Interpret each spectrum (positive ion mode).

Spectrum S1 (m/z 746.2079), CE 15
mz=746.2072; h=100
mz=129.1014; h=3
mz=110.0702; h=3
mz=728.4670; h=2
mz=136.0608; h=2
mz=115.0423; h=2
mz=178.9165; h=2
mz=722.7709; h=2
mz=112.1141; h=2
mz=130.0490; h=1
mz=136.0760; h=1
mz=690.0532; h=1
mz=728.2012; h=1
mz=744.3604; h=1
Precursor loses H2O to 728.2012. The spectrum may be mixed. Eluted at 13.7 min.

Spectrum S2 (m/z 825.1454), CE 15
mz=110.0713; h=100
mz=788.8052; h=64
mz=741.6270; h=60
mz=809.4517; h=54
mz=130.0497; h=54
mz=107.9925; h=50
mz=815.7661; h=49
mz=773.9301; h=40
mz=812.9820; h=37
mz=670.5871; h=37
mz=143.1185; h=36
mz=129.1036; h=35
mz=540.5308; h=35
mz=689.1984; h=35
Tentative composition C24H41N7O17P3S+. What was isolated is the M+1 isotope of that ion. The spectrum may be mixed. Eluted at 13.7 min.

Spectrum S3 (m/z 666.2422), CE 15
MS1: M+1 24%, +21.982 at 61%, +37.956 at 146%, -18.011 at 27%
mz=162.0759; h=100; annotation=C6H12NO4+
mz=144.0659; h=71; annotation=C6H10NO3+
mz=127.0395; h=40; annotation=C6H7O3+
mz=306.1180; h=34; annotation=C12H20NO8+
mz=145.0495; h=32; annotation=C6H9O4+
mz=126.0552; h=23; annotation=C6H8NO2+
mz=109.0296; h=23; annotation=C6H5O2+
mz=288.1076; h=21; annotation=C12H18NO7+
mz=324.1250; h=19; annotation=C19H18NO4+
mz=648.2338; h=19; annotation=C24H42NO19+ (loss of H2O)
mz=324.1339; h=17
mz=666.2438; h=17; annotation=precursor
mz=204.0856; h=15
mz=115.0396; h=14; annotation=C5H7O3+
Tentative composition C24H44NO20+. (p = 0.63). Eluted at 13.8 min.

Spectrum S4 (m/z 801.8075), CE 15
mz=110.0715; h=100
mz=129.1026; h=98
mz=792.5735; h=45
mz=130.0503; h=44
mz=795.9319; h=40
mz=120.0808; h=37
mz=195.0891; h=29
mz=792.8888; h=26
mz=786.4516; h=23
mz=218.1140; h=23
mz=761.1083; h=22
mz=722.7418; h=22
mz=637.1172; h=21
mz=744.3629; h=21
Fragments with one fitting formula: 130.0503 C5H8NO3+, 129.1026 C6H13N2O+, 120.0808 C8H10N+, 110.0715 C5H8N3+. The spectrum may be mixed. Eluted at 13.8 min.

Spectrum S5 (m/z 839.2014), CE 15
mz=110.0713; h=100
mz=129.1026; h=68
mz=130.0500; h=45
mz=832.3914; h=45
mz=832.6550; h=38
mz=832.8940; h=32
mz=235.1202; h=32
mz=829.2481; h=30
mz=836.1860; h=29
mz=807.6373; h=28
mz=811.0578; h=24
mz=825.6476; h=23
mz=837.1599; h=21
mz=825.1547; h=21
Likely multiply charged ion. Another ion of the same compound would help confirm this. (p = 0.90) The spectrum may be mixed. Eluted at 13.8 min.

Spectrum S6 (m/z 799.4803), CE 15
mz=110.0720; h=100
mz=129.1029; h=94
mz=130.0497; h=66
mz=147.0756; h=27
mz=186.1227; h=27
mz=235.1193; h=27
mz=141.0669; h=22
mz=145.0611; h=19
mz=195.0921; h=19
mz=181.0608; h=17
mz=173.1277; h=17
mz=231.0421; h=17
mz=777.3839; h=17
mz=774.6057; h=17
Fragments with one fitting formula: 145.0611 C5H9N2O3+, 130.0497 C5H8NO3+, 129.1029 C6H13N2O+. The spectrum may be mixed. Eluted at 13.9 min.

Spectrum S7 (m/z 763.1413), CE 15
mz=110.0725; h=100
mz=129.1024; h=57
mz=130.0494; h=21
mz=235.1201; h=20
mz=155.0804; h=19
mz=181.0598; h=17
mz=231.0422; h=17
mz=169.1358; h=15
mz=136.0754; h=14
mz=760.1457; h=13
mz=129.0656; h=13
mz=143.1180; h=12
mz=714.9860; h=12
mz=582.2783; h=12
Fragments with one fitting formula: 129.0656 C5H9N2O2+. The spectrum may be mixed. Eluted at 13.9 min.

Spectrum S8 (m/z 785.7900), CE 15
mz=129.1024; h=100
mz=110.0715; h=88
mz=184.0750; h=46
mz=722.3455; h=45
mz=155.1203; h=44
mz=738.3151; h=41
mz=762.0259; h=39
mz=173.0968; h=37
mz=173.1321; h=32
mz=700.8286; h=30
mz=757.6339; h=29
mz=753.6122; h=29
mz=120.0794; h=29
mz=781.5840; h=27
Fragments with one fitting formula: 110.0715 C5H8N3+. The spectrum may be mixed. Eluted at 13.9 min.

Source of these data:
MS platform: Waters SYNAPT G2-S
